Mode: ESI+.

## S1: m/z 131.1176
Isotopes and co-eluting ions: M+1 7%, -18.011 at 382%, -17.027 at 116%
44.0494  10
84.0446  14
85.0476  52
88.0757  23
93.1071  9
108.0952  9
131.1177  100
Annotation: Best ion formula, uncertain: C6H15N2O+. Retention time: 11.0 min. Energy setting: 50.

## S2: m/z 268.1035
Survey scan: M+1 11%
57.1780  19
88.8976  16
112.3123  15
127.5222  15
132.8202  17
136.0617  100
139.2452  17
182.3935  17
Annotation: The ion is C10H14N5O4+. A better scan would help confirm this. Some main peaks are unassigned, so the spectrum may be mixed. Retention time: 11.0 min. Energy setting: 50.

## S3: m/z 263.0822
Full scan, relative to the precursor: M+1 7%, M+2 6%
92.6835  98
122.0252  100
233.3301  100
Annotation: The ion is C8H20KN2O3S+. Another ion of the same compound would help confirm this. Some main peaks are unassigned, so the spectrum may be mixed. Retention time: 11.0 min. Energy setting: 50.

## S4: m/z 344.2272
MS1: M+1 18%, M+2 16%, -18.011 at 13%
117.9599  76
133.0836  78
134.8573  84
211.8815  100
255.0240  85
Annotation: Best ion formula, uncertain: C14H34NO8+. A better scan would help confirm this. Some main peaks are unassigned, so the spectrum may be mixed. Retention time: 11.0 min. Energy setting: 50.

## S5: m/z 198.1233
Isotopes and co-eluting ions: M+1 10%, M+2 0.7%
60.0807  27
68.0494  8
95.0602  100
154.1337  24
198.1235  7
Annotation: [M+H]+ of C9H15N3O2, probably Hercynine, C[N+](C)(C)C(Cc1cnc[nH]1)C(=O)[O-]. (p = 0.71). Retention time: 11.0 min. Energy setting: 50.
Annotated peaks: m/z 198.1235 precursor; m/z 154.1337 C8H16N3+ (CO2 lost); m/z 95.0602 C5H7N2+ (C4H9NO2 lost); m/z 68.0494 C4H6N+ (C5H10N2O2 lost); m/z 60.0807 C3H10N+ protonated trimethylamine
Structure candidates for C9H15N3O2 [M+H]+, most likely first: Hercynine, C[N+](C)(C)C(Cc1cnc[nH]1)C(=O)[O-] 71%; other 29%

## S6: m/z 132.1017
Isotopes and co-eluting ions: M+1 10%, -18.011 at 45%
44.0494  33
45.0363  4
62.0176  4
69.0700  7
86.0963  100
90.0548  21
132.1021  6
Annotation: Likely Leucine, CC(C)CC(N)C(=O)O or a close isomer (C6H13NO2, [M+H]+). (p = 0.80). Retention time: 11.0 min. Energy setting: 50.
Annotated peaks: m/z 132.1021 precursor; m/z 90.0548 C3H8NO2+ (C3H6 lost); m/z 86.0963 C5H12N+ (CH2O2 lost); m/z 69.0700 C5H9+ (CH5NO2 lost); m/z 44.0494 C2H6N+ (C4H8O2 lost)
Structure candidates for C6H13NO2 [M+H]+, most likely first: Leucine, CC(C)CC(N)C(=O)O 80%; other 20%

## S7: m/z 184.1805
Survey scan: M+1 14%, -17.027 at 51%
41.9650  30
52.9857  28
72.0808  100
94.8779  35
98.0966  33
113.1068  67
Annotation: Ion C10H22N3+, likely [M+H]+ of C10H21N3; structure open. (p = 0.87). Retention time: 11.0 min. Energy setting: 50.
Annotated peaks: m/z 113.1068 C6H13N2+ (C4H9N lost); m/z 98.0966 C6H12N+ (C4H10N2 lost); m/z 72.0808 C4H10N+ (C6H12N2 lost)
Structure candidates for C10H21N3 [M+H]+, most likely first: N'-(3,4,5,6-tetrahydro-2H-azepin-7-yl)butane-1,4-diamine, NCCCCNC1=NCCCCC1 17%; other 83%

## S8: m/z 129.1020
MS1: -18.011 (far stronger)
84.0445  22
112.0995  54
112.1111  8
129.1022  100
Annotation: Ion C6H13N2O+, likely [M+H]+ of C6H12N2O; structure open. (p = 0.75). Retention time: 11.0 min. Energy setting: 50.
Annotated peaks: m/z 129.1022 precursor; m/z 84.0445 C4H6NO+ (C2H7N lost)

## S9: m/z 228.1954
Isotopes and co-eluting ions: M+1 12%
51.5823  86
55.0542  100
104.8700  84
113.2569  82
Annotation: The ion is C13H26NO2+. A better scan would help confirm this. Some main peaks are unassigned, so the spectrum may be mixed. Retention time: 11.0 min. Energy setting: 50.

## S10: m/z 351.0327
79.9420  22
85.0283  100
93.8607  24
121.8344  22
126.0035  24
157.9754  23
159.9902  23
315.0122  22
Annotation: Small ions: 85.0283 C4H5O2+. Formula candidates: C9H12N4O9P+ (score 0.30, explains 56%). The spectrum may be mixed. Retention time: 11.0 min. Energy setting: 50.

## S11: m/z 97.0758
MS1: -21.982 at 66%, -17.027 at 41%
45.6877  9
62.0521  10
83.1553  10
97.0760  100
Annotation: The ion is C5H9N2+. A better scan would help confirm this. Retention time: 11.0 min. Energy setting: 50.

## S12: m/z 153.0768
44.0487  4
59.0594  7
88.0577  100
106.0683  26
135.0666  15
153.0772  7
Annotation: Losses from the precursor: H2O to 135.0666. Small ions: 135.0666 C6H7N4+. Retention time: 11.0 min. Energy setting: 50.

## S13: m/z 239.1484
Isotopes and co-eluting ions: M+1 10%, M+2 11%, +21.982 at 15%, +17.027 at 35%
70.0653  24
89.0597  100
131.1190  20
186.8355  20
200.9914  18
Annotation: Small ions: 89.0597 C4H9O2+, 70.0653 C4H8N+. Retention time: 11.0 min. Energy setting: 50.

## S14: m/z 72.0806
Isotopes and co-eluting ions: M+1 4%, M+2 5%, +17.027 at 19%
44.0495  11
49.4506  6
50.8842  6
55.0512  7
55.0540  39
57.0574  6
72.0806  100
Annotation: Ion C4H10N+, likely [M+H]+ of C4H9N; structure open. (p = 0.85). Retention time: 11.0 min. Energy setting: 50.
Annotated peaks: m/z 72.0806 precursor; m/z 55.0540 C4H7+ (NH3 lost); m/z 44.0495 C2H6N+ (C2H4 lost)
Structure candidates, most likely first: Pyrrolidine, C1CCNC1 as [M+H]+ 8%; butan-1-imine, CCCC=N as [M+H]+ 3%; 2,3-dimethylaziridine, CC1NC1C as [M+H]+ 3%; 1-aminobutan-2-ol, CCC(O)CN as [M+H-H2O]+ 3%; other 83%

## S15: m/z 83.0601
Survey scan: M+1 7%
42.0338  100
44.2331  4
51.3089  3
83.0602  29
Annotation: The ion is C4H7N2+. A better scan would help confirm this. (p = 0.98). Retention time: 11.0 min. Energy setting: 50.
Annotated peaks: m/z 83.0602 precursor; m/z 42.0338 C2H4N+ (C2H3N lost)

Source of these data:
Species: Homo sapiens (uninfected)
Mass spectrometer: Thermo Orbitrap Exploris 240
Time: 12 h
Material: red blood cells
Health: uninfected
Dose: 41 µM
Sample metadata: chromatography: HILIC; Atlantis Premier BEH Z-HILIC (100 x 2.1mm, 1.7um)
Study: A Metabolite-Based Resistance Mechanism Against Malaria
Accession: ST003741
